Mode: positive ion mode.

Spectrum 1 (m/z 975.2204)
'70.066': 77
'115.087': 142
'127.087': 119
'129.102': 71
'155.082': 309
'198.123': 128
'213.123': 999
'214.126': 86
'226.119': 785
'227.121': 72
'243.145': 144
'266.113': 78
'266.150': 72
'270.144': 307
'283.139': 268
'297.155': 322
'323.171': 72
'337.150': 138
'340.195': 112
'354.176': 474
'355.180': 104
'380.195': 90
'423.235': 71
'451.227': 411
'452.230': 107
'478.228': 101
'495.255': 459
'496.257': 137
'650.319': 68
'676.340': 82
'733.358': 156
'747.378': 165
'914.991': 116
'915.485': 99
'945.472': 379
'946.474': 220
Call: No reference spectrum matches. No formula scored well. Low-mass fragments fit 115.087 C5H11N2O+, 70.066 C4H8N+. RT = 3.1 min

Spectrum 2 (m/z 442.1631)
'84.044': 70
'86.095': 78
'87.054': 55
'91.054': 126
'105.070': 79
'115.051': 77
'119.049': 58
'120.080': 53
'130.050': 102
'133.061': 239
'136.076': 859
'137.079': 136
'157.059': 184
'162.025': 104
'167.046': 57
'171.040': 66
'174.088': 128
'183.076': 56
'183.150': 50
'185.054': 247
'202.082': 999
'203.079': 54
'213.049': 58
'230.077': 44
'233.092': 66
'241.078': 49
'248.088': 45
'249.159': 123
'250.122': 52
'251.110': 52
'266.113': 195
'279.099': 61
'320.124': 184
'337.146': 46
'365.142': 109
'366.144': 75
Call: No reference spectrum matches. No formula scored well. Low-mass fragments fit 87.054 C3H7N2O+, 86.095 C5H12N+. RT = 3.1 min

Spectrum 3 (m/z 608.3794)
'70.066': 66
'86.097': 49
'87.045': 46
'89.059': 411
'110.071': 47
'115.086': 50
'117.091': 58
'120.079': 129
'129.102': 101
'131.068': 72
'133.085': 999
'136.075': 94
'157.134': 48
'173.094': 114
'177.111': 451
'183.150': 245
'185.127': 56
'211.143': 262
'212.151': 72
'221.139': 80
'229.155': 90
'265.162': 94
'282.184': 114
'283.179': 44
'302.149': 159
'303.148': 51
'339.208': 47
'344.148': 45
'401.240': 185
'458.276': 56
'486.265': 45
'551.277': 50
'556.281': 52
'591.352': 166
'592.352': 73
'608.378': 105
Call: [M+NH4]+ of C26H54O14, probably HO-PEG13-OH, OCCOCCOCCOCCOCCOCCOCCOCCOCCOCCOCCOCCOCCO. (p = 0.85). RT = 3.6 min.
Peak formulas, by exact mass: 592.352: C25H54NO14+ (loss of CH4) | 401.240: C17H37O10+ | 282.184: C19H24NO+ | 221.139: C10H21O5+ | 177.111: C8H17O4+ | 173.094: C12H13O+ | 133.085: C6H13O3+ | 117.091: C6H13O2+ | 89.059: C4H9O2+ | 87.045: C4H7O2+
Possible structures for C26H54O14 [M+NH4]+ (probability): HO-PEG13-OH, OCCOCCOCCOCCOCCOCCOCCOCCOCCOCCOCCOCCOCCO 0.85 | none of these 0.15

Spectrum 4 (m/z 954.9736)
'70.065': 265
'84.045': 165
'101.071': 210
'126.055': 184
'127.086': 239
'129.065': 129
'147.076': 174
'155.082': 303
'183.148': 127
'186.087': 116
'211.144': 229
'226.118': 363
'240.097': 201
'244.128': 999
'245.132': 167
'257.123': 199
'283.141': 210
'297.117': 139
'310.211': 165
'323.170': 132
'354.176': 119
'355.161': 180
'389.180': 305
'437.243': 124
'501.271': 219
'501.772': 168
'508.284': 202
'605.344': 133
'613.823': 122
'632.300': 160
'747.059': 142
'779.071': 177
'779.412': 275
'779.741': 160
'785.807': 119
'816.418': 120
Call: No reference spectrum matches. No formula scored well. Low-mass fragments fit 101.071 C4H9N2O+, 84.045 C4H6NO+, 70.065 C4H8N+. RT = 3.6 min

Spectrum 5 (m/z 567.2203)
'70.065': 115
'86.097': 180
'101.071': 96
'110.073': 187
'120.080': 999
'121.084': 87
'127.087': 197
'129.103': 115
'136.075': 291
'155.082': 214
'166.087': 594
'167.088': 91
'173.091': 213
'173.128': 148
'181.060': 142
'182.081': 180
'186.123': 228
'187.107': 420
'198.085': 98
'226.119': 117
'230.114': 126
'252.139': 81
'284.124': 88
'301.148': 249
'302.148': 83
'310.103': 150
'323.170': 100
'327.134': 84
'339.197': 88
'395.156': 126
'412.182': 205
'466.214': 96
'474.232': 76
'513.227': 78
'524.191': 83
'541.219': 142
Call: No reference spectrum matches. No formula scored well. Low-mass fragments fit 101.071 C4H9N2O+, 86.097 C5H12N+, 70.065 C4H8N+. RT = 3.8 min

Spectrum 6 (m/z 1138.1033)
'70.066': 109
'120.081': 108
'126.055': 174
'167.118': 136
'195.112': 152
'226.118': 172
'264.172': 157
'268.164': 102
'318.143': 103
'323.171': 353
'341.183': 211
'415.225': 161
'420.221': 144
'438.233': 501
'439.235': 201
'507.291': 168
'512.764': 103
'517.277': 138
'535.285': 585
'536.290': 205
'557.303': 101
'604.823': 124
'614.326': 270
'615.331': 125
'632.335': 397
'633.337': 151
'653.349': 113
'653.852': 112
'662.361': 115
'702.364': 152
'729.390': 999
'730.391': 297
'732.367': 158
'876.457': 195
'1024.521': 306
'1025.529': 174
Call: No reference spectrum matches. No formula scored well. Low-mass fragments fit 70.066 C4H8N+. RT = 4.5 min

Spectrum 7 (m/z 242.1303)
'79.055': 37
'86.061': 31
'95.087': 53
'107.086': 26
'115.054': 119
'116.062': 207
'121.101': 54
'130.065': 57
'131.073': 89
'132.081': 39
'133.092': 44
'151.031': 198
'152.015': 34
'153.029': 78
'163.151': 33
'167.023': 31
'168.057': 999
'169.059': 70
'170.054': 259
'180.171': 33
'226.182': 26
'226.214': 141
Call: [M+H]+ of C13H20ClNO; best candidate, uncertain: threo-Dihydrobupropion, CC(NC(C)(C)C)C(O)c1cccc(Cl)c1. Likely class: Benzene and substituted derivatives. (p = 0.61). RT = 4.8 min.
Peak formulas, by exact mass: 168.057: C9H11ClN+ (loss of C4H10O) | 121.101: C9H13+ (loss of C4H8ClNO) | 115.054: C9H7+ (loss of C4H14ClNO) | 95.087: C7H11+ (loss of C6H10ClNO)
Possible structures for C13H20ClNO [M+H]+ (probability): threo-Dihydrobupropion, CC(NC(C)(C)C)C(O)c1cccc(Cl)c1 0.61 | none of these 0.39

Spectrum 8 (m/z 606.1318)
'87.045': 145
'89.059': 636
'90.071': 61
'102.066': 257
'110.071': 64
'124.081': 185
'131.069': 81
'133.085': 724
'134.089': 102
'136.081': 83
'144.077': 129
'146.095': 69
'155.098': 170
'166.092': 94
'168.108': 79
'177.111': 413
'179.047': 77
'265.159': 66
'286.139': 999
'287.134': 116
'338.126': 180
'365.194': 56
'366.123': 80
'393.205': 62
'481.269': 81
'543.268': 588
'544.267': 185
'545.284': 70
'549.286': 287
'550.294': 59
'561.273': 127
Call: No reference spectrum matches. No formula scored well. Low-mass fragments fit 89.059 C4H9O2+, 87.045 C4H7O2+. RT = 4.9 min

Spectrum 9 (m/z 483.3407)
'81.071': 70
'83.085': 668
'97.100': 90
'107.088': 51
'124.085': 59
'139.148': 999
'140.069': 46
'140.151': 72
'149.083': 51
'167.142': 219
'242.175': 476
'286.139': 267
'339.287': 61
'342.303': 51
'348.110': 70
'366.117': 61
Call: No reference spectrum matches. Tentative formulas, best first: C26H47N2O6+, score 0.13. Low-mass fragments fit 139.148 C10H19+, 97.100 C7H13+, 83.085 C6H11+, 81.071 C6H9+. RT = 4.9 min

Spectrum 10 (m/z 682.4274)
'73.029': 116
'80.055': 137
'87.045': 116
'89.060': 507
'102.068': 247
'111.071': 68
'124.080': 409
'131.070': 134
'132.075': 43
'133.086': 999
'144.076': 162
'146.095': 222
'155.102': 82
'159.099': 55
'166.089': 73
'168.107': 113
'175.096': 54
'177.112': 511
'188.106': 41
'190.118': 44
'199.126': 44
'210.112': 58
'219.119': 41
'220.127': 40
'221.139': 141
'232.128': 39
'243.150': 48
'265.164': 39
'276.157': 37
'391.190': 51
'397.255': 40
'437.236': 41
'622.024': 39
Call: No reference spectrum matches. No formula scored well. Low-mass fragments fit 89.060 C4H9O2+, 87.045 C4H7O2+, 73.029 C3H5O2+. RT = 5.1 min

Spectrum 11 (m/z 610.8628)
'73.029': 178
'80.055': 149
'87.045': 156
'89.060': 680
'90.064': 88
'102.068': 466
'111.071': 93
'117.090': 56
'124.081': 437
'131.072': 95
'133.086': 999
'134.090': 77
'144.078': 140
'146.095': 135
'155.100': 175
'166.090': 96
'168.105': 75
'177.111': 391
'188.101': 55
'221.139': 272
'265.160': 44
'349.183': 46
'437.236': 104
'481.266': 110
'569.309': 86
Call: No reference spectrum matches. No formula scored well. Low-mass fragments fit 89.060 C4H9O2+, 87.045 C4H7O2+, 73.029 C3H5O2+. RT = 5.2 min

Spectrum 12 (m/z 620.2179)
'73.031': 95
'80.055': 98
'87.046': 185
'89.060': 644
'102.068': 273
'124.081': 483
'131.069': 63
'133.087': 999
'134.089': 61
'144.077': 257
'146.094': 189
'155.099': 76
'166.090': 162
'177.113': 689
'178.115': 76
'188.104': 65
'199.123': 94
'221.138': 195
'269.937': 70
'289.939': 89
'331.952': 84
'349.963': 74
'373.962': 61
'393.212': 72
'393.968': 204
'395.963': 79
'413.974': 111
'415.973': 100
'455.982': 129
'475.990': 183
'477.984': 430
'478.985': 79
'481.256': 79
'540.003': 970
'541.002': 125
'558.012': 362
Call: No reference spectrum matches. No formula scored well. Low-mass fragments fit 89.060 C4H9O2+, 87.046 C4H7O2+. RT = 5.2 min

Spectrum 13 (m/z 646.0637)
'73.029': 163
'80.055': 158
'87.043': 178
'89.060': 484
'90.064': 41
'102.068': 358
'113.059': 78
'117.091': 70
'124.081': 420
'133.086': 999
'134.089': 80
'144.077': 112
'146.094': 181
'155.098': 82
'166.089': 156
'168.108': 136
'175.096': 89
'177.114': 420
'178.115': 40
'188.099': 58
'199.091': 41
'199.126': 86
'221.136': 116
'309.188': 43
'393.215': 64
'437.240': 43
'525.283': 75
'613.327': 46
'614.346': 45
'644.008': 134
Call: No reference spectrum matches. No formula scored well. Low-mass fragments fit 89.060 C4H9O2+, 87.043 C4H7O2+, 73.029 C3H5O2+. RT = 5.2 min

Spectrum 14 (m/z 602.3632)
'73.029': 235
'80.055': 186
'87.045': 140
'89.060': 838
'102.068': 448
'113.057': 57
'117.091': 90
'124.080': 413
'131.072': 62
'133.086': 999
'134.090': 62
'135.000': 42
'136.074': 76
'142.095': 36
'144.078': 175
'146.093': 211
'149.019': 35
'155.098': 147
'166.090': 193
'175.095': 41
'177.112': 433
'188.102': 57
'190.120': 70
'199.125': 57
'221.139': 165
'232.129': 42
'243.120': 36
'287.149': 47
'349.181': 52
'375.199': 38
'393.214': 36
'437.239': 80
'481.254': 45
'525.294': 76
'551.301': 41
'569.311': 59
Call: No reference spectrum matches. No formula scored well. Low-mass fragments fit 89.060 C4H9O2+, 87.045 C4H7O2+, 73.029 C3H5O2+. RT = 5.3 min

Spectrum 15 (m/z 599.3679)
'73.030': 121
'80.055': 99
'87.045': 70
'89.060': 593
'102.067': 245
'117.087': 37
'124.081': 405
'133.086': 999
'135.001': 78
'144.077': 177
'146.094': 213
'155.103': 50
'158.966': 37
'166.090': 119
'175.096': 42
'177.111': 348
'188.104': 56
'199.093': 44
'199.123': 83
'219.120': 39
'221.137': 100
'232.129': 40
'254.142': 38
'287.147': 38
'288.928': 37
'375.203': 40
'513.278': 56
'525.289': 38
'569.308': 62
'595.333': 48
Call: Likely HO-PEG14-OH, OCCOCCOCCOCCOCCOCCOCCOCCOCCOCCOCCOCCOCCOCCO or a close isomer (C28H58O15, [M+H-2H2O]+). (p = 0.73). RT = 5.3 min.
Peak formulas, by exact mass: 221.137: C10H21O5+ | 177.111: C8H17O4+ | 175.096: C8H15O4+ | 133.086: C6H13O3+ | 89.060: C4H9O2+ | 87.045: C4H7O2+ | 73.030: C3H5O2+
Possible structures (probability): HO-PEG14-OH, OCCOCCOCCOCCOCCOCCOCCOCCOCCOCCOCCOCCOCCOCCO as [M+H-2H2O]+ 0.44 | CCOC(=O)CCOCCOCCOCCOCCOCCOCCOCCOCCOCCC(=O)OC(C)(C)C as [M+H]+ 0.08 | C=CCOCCOCCOCCOCCOCCOCCOCCOCCOCCOCCOCCC(=O)OCC as [M+H]+ 0.03 | CCOC(=O)CCOCCOCCOCCOCCOCCOCCOCCOCCOCCOC1CCCCO1 as [M+H]+ 0.03 | none of these 0.42

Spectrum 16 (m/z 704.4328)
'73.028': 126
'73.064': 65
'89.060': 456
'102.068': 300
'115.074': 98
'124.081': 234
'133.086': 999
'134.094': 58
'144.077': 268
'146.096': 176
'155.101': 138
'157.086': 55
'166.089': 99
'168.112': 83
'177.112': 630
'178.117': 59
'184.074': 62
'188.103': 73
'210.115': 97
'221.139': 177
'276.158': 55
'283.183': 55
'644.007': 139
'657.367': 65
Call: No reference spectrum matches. No formula scored well. Low-mass fragments fit 89.060 C4H9O2+, 73.028 C3H5O2+. RT = 5.3 min

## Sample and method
Source: Homo sapiens
Mass spectrometer: maXis
Study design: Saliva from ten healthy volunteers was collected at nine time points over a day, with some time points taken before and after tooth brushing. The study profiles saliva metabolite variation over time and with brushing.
This injection: time: time point 2; extract: methanol; treatment: after tooth brushing; material: saliva
Dataset: SEED - Saliva Metabolomics
